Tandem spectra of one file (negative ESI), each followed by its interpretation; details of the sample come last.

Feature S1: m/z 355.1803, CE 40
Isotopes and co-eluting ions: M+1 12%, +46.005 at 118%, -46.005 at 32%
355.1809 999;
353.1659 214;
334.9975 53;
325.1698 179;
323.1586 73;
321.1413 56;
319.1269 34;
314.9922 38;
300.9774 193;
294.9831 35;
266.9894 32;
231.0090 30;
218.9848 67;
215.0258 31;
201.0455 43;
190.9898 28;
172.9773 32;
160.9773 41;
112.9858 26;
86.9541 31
Best ion formula, uncertain: C21H24FN2O2-. RT 8.2 min.

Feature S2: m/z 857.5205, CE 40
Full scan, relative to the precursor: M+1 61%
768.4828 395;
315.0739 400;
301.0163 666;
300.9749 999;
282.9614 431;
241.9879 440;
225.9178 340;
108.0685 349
Best ion formula, uncertain: C45H78O13P-. A better scan would help confirm this. RT 8.2 min.

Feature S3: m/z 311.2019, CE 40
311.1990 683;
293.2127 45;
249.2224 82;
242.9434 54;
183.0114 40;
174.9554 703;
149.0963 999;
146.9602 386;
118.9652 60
Best ion formula, uncertain: C21H27O2-. The spectrum may be mixed. RT 8.2 min.

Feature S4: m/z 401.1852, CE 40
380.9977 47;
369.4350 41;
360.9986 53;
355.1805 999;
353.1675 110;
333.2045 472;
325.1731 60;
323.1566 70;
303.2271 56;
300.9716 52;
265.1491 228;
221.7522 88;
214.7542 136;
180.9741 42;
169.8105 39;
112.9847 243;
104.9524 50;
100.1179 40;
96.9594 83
Likely metal adduct ion. (p = 0.55) The spectrum may be mixed. RT 8.2 min.

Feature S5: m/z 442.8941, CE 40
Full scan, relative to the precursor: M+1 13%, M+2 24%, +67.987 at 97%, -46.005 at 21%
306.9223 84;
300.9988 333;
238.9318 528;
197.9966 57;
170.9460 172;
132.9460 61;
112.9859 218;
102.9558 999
Likely inorganic or metal-containing ion. (p = 0.80). RT 8.2 min.

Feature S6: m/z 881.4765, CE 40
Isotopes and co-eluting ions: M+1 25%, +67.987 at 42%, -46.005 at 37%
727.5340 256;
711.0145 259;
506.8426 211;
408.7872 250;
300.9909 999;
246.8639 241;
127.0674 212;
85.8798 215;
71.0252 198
Best ion formula, uncertain: C44H73F3O12P-. This ion alone may not settle the call. RT 8.2 min.

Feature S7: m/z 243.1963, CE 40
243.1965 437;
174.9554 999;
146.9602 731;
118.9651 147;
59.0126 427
Likely inorganic or metal-containing ion. (p = 0.80) The spectrum may be mixed. RT 8.2 min.

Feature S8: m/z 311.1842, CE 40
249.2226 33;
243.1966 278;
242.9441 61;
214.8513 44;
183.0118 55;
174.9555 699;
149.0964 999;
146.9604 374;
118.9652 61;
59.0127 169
Best ion formula, uncertain: C15H28NaO5-. This ion alone may not settle the call. The spectrum may be mixed. RT 8.2 min.

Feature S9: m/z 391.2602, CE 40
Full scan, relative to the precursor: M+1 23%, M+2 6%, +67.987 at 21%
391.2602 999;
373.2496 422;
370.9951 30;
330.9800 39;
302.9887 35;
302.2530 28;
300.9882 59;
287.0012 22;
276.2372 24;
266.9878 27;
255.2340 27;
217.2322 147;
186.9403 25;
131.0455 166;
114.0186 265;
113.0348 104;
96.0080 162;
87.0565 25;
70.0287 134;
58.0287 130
No formula scored well. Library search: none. RT 8.2 min.

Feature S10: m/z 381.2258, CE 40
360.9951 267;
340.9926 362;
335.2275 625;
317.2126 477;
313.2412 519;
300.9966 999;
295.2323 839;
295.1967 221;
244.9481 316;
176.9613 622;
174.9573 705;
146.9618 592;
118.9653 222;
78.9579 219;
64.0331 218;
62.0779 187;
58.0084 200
Best ion formula, uncertain: C19H34NaO6-. This ion alone may not settle the call. Much of the strong signal is not assigned to this ion. The spectrum may be mixed. RT 8.2 min.

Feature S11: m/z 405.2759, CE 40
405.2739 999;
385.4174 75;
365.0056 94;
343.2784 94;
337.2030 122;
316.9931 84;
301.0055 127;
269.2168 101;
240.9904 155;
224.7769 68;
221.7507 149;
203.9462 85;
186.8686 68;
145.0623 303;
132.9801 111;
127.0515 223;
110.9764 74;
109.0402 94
Best ion formula, uncertain: C23H37N2O4-. The spectrum may be mixed. RT 8.2 min.

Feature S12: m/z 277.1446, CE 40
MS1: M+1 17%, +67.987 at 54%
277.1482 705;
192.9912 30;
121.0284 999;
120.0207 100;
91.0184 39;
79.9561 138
Ranked ion formulas (unconfirmed): C16H21O4-, score 0.92. The first would be C16H22O4 as [M-H]-. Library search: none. RT 8.3 min.

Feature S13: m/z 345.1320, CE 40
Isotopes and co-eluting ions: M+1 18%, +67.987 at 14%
345.1322 155 "C17H22NaO6- (precursor)";
300.9790 83;
277.1447 999;
121.0285 932 "C7H5O2-";
120.0210 117 "C7H4O2-•"
Likely formula C16H22O4 ([M-H+HCOONa]-, ion C17H22NaO6-). This ion alone may not settle the call. (p = 0.87). RT 8.3 min.

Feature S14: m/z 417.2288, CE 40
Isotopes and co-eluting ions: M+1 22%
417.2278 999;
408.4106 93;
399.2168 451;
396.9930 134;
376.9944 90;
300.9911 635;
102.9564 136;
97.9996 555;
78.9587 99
Best ion formula, uncertain: C24H33O6-. This ion alone may not settle the call. RT 8.3 min.

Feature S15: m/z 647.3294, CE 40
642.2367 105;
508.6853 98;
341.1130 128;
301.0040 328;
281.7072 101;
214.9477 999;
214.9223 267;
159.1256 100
Best ion formula, uncertain: C31H51O14-. This ion alone may not settle the call. Much of the strong signal is not assigned to this ion. The spectrum may be mixed. RT 8.3 min.

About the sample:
Species: Triticum aestivum
Instrument: Thermo Q Exactive HF-X Orbitrap
Preparation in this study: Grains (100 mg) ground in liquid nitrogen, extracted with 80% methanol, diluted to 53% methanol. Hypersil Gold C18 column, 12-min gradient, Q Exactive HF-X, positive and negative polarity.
Method: negative polarity, C18
Strain: Zhoumai 22
Extract: 80% methanol
Material: grain
Run details: chromatography: Reversed phase; Thermo Hypersil GOLD C18 (100 x 2.1mm, 1.9um)
Study: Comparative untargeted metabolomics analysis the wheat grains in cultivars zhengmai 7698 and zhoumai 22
